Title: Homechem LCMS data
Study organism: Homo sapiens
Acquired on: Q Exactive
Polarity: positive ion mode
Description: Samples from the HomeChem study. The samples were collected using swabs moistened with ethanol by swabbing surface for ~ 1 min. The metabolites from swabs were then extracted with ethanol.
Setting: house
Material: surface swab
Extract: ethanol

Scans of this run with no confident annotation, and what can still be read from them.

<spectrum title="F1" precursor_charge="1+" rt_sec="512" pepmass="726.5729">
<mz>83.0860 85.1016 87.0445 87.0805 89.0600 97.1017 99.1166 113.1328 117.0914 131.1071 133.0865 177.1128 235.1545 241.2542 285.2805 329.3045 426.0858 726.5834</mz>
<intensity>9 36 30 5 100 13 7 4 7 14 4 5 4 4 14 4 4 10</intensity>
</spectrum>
Likely formula C38H76O11 ([M+NH4]+, ion C38H80NO11+). (p = 0.89).
Peaks:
329.3045: C20H41O3+
235.1545: C11H23O5+
131.1071: C7H15O2+
117.0914: C6H13O2+
113.1328: C8H17+
99.1166: C7H15+
97.1017: C7H13+
87.0805: C5H11O+
87.0445: C4H7O2+
85.1016: C6H13+
83.0860: C6H11+

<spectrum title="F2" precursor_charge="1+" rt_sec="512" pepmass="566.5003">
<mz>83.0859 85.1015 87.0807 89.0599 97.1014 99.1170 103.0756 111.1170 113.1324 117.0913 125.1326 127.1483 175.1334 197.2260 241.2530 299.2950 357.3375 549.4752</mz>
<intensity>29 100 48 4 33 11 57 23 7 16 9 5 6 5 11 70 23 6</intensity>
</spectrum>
[M+NH4]+ of C31H64O7; a weak lead is CCCCCCCCCCCCCCCOCC(C)OCC(C)OCC(C)OCC(C)OCCOCCO or something close to it. Class: Organooxygen compounds. (p = 0.51).
Peaks:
549.4752: C31H65O7+ (loss of NH3)
299.2950: C19H39O2+
241.2530: C16H33O+
197.2260: C14H29+
175.1334: C9H19O3+
127.1483: C9H19+
125.1326: C9H17+
117.0913: C6H13O2+
113.1324: C8H17+
111.1170: C8H15+
103.0756: C5H11O2+
99.1170: C7H15+
97.1014: C7H13+
87.0807: C5H11O+
85.1015: C6H13+
83.0859: C6H11+

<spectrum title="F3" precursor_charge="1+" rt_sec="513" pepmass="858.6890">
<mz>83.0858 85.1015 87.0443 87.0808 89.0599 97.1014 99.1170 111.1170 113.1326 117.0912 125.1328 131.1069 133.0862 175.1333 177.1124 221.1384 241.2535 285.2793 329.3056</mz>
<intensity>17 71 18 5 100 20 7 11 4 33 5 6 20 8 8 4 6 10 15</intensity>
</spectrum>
Likely formula C45H92O13 ([M+NH4]+, ion C45H96NO13+). Class: Organooxygen compounds. (p = 0.85).
Peaks:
329.3056: C20H41O3+
285.2793: C18H37O2+
241.2535: C16H33O+
175.1333: C9H19O3+
131.1069: C7H15O2+
125.1328: C9H17+
117.0912: C6H13O2+
113.1326: C8H17+
111.1170: C8H15+
99.1170: C7H15+
97.1014: C7H13+
87.0808: C5H11O+
87.0443: C4H7O2+
85.1015: C6H13+
83.0858: C6H11+

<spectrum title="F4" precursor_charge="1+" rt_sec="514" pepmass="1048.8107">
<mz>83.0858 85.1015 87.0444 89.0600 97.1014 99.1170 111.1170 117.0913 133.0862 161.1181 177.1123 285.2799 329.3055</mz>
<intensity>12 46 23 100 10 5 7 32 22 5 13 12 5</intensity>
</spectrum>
By mass alone: 161.1181 C8H17O3+, 133.0862 C6H13O3+, 117.0913 C6H13O2+, 111.1170 C8H15+, 97.1014 C7H13+, 89.0600 C4H9O2+, 87.0444 C4H7O2+, 85.1015 C6H13+, 83.0858 C6H11+. Commonly read as 133.0862 (polyethylene glycol unit), 89.0600 (polyethylene glycol unit), though other structures fit. Formula: undetermined. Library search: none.

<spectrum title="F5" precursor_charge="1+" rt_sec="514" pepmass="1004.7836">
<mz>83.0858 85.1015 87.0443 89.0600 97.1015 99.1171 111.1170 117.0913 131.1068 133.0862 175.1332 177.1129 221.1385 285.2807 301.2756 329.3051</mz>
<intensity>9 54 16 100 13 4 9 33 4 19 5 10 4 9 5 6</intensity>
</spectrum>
By mass alone: 133.0862 C6H13O3+, 117.0913 C6H13O2+, 111.1170 C8H15+, 97.1015 C7H13+, 89.0600 C4H9O2+, 87.0443 C4H7O2+, 85.1015 C6H13+, 83.0858 C6H11+. Commonly read as 133.0862 (polyethylene glycol unit), 89.0600 (polyethylene glycol unit), though other structures fit. Formula: undetermined. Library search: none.

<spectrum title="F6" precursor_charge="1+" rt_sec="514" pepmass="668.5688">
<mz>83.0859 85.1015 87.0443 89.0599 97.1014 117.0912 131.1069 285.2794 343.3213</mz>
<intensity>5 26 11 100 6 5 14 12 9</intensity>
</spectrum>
Best ion formula, uncertain: C36H78NO9+. (p = 0.53).
Peaks:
343.3213: C21H43O3+
285.2794: C18H37O2+
131.1069: C7H15O2+
117.0912: C6H13O2+
97.1014: C7H13+
87.0443: C4H7O2+
85.1015: C6H13+
83.0859: C6H11+

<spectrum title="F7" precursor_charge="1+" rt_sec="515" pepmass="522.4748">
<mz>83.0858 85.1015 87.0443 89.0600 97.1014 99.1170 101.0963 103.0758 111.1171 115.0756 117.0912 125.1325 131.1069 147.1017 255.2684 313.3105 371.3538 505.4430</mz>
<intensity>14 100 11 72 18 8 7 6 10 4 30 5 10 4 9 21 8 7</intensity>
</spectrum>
Best ion formula, uncertain: C29H64NO6+. A better scan would help confirm this. (p = 0.73).
Peaks:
255.2684: C17H35O+
147.1017: C7H15O3+
131.1069: C7H15O2+
125.1325: C9H17+
117.0912: C6H13O2+
115.0756: C6H11O2+
111.1171: C8H15+
103.0758: C5H11O2+
101.0963: C6H13O+
99.1170: C7H15+
97.1014: C7H13+
87.0443: C4H7O2+
85.1015: C6H13+
83.0858: C6H11+
Ranked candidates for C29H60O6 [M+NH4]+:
CCCCCCCCCCCCCCOCC(C)OCC(C)OCC(C)OCC(C)OCC(C)O (in silico) (11%)
other (89%)

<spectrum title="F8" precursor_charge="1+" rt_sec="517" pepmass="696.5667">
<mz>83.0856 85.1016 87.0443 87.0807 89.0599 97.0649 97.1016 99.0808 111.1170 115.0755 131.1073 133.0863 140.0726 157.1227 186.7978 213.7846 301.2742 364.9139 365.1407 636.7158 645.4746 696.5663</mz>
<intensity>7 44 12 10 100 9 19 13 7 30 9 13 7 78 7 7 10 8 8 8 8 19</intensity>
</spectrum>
By mass alone: 157.1227 C9H17O2+, 133.0863 C6H13O3+, 131.1073 C7H15O2+, 115.0755 C6H11O2+, 111.1170 C8H15+, 99.0808 C6H11O+, 97.1016 C7H13+, 97.0649 C6H9O+, 89.0599 C4H9O2+, 87.0807 C5H11O+, 87.0443 C4H7O2+, 85.1016 C6H13+, 83.0856 C6H11+. Commonly read as 89.0599 (polyethylene glycol unit), though other structures fit. Formula: undetermined. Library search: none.

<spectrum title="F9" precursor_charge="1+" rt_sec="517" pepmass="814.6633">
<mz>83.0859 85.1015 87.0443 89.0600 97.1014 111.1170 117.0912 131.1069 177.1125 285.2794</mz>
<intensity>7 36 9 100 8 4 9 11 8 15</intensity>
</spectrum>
[M+NH4]+ of C43H88O12; a weak lead is CCCCCCCCCCCCCCCCCCOCCOCCOCCCCCOCCOCCOCCOCCOCCOCCOCCOCCO or something close to it. (p = 0.51).
Peaks:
285.2794: C18H37O2+
131.1069: C7H15O2+
117.0912: C6H13O2+
111.1170: C8H15+
97.1014: C7H13+
87.0443: C4H7O2+
85.1015: C6H13+
83.0859: C6H11+

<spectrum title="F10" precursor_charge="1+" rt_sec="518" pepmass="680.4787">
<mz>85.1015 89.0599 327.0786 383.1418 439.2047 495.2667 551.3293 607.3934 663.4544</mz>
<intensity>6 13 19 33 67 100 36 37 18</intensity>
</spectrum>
Likely Tris(2,4-di-tert-butylphenyl)phosphate, CC(C)(C)c1ccc(OP(=O)(Oc2ccc(C(C)(C)C)cc2C(C)(C)C)Oc2ccc(C(C)(C)C)cc2C(C)(C)C)c(C(C)(C)C)c1 (C42H63O4P, [M+NH4]+). Class: Organic phosphoric acids and derivatives. (p = 0.83).
Peaks:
663.4544: C42H64O4P+ (loss of NH3)
607.3934: C38H56O4P+ (loss of C4H11N)
551.3293: C34H48O4P+
495.2667: C30H40O4P+
439.2047: C26H32O4P+
383.1418: C22H24O4P+
327.0786: C18H16O4P+
85.1015: C6H13+
Ranked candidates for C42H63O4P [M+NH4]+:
Tris(2,4-di-tert-butylphenyl)phosphate, CC(C)(C)c1ccc(OP(=O)(Oc2ccc(C(C)(C)C)cc2C(C)(C)C)Oc2ccc(C(C)(C)C)cc2C(C)(C)C)c(C(C)(C)C)c1 (83%)
other (17%)

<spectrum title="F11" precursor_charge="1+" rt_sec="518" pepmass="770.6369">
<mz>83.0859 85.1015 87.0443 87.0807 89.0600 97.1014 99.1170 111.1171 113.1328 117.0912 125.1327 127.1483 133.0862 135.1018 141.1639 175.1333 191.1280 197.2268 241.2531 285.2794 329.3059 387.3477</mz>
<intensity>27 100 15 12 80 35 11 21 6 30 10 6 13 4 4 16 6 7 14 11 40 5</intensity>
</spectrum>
Best ion formula, uncertain: C41H88NO11+. (p = 0.57).
Peaks:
387.3477: C23H47O4+
329.3059: C20H41O3+
285.2794: C18H37O2+
241.2531: C16H33O+
197.2268: C14H29+
191.1280: C9H19O4+
175.1333: C9H19O3+
141.1639: C10H21+
135.1018: C6H15O3+
127.1483: C9H19+
125.1327: C9H17+
117.0912: C6H13O2+
113.1328: C8H17+
111.1171: C8H15+
99.1170: C7H15+
97.1014: C7H13+
87.0807: C5H11O+
87.0443: C4H7O2+
85.1015: C6H13+
83.0859: C6H11+

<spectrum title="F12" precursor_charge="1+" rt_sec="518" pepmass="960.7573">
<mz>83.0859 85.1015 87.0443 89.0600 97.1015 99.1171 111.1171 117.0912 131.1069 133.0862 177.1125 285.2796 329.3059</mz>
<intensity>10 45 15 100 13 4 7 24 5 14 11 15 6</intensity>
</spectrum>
Best ion formula, uncertain: C50H106NO15+. (p = 0.56).
Peaks:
329.3059: C20H41O3+
285.2796: C18H37O2+
177.1125: C8H17O4+
133.0862: C6H13O3+
131.1069: C7H15O2+
117.0912: C6H13O2+
111.1171: C8H15+
99.1171: C7H15+
97.1015: C7H13+
89.0600: C4H9O2+
87.0443: C4H7O2+
85.1015: C6H13+
83.0859: C6H11+

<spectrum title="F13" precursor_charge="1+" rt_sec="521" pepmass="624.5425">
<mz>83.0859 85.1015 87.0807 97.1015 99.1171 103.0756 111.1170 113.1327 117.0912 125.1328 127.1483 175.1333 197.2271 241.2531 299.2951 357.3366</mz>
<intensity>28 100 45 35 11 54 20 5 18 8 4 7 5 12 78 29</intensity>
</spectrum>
[M+NH4]+ of C34H70O8; a weak lead is CCCCCCCCCCCCCCCOCC(C)OCC(C)OCC(C)OCC(C)OCC(C)OCCOCCO or something close to it. Class: Organooxygen compounds. (p = 0.51).
Peaks:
299.2951: C19H39O2+
241.2531: C16H33O+
197.2271: C14H29+
175.1333: C9H19O3+
127.1483: C9H19+
125.1328: C9H17+
117.0912: C6H13O2+
113.1327: C8H17+
111.1170: C8H15+
103.0756: C5H11O2+
99.1171: C7H15+
97.1015: C7H13+
87.0807: C5H11O+
85.1015: C6H13+
83.0859: C6H11+

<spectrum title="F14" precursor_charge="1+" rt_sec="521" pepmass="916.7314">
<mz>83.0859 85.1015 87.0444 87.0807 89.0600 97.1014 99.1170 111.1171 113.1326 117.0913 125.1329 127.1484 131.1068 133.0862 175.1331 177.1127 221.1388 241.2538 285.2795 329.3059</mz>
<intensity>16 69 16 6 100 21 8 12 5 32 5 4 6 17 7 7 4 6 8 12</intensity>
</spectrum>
By mass alone: 133.0862 C6H13O3+, 131.1068 C7H15O2+, 117.0913 C6H13O2+, 113.1326 C8H17+, 111.1171 C8H15+, 99.1170 C7H15+, 97.1014 C7H13+, 89.0600 C4H9O2+, 87.0807 C5H11O+, 87.0444 C4H7O2+, 85.1015 C6H13+, 83.0859 C6H11+. Commonly read as 133.0862 (polyethylene glycol unit), 89.0600 (polyethylene glycol unit), though other structures fit. Formula: undetermined. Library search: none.

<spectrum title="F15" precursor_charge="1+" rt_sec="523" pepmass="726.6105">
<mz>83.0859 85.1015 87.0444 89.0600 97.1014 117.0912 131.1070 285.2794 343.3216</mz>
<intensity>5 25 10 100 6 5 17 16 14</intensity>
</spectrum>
By mass alone: 131.1070 C7H15O2+, 117.0912 C6H13O2+, 97.1014 C7H13+, 89.0600 C4H9O2+, 87.0444 C4H7O2+, 85.1015 C6H13+, 83.0859 C6H11+. Commonly read as 89.0600 (polyethylene glycol unit), though other structures fit. Formula: undetermined. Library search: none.
